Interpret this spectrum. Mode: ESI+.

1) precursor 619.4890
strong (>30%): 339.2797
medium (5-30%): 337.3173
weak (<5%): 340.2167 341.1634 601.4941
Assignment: Best ion formula, uncertain: C36H68NaO6+. A better scan would help confirm this. Some main peaks are unassigned, so the spectrum may be mixed. Eluted at 8.8 min.

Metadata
Species: Homo sapiens
MS platform: LTQ Velos ETD
Clinical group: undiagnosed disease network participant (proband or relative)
Method: LC-MS/MS lipidomics positive mode
Material: blood plasma
Title: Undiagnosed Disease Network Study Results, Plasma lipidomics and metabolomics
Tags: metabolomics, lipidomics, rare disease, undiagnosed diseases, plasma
